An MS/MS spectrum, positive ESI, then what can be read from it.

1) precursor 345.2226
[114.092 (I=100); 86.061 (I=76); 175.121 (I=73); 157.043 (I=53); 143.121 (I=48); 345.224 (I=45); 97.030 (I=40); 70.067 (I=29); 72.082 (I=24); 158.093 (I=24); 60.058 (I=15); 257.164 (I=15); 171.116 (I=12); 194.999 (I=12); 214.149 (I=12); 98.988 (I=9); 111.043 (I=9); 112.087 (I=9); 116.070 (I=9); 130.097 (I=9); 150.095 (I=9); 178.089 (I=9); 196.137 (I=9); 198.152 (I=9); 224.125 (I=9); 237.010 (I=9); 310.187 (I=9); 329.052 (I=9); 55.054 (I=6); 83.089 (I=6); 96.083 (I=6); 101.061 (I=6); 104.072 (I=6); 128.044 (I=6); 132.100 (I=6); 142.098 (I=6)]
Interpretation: Ion formula probably C14H29N6O4+. Confidence 0.57. Observed at 6.0 min.
Annotated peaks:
- m/z 345.224 precursor
- m/z 310.187 C14H24N5O3+ (H2O + NH3 lost)
- m/z 257.164 C11H21N4O3+ (C3H8N2O lost)
- m/z 198.152 C11H20NO2+
- m/z 178.089 C10H12NO2+
- m/z 175.121 C6H15N4O2+
- m/z 158.093 C6H12N3O2+
- m/z 142.098 C6H12N3O+
- m/z 114.092 C6H12NO+
- m/z 112.087 C5H10N3+
- m/z 104.072 C4H10NO2+
- m/z 101.061 C5H9O2+
- m/z 97.030 C5H5O2+
- m/z 96.083 C6H10N+
- m/z 86.061 C4H8NO+
- m/z 72.082 C4H10N+
- m/z 70.067 C4H8N+
- m/z 55.054 C4H7+
Candidates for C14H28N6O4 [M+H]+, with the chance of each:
- Val-Ala-Arg, CC(NC(=O)C(N)C(C)C)C(=O)NC(CCCN=C(N)N)C(=O)O 6%
- alanylvalylarginine, CC(N)C(=O)NC(C(=O)NC(CCCN=C(N)N)C(=O)O)C(C)C 4%
- other 90%

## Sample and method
Sample origin: Haliotis discus hannai
Instrument: ABI Sciex 5600 TripleTOF
Material: hepatopancreas
Treatment: 31 °C acute heat for 3 hours
Acclimation: 30 °C for 62 days
Method: positive ion mode, HILIC
This injection: heat exposure: group H exposure to 31°C for 3hours; chromatography: HILIC; Acquity UPLC BEH Amide (100 x 2.1mm, 1.7µm)
Data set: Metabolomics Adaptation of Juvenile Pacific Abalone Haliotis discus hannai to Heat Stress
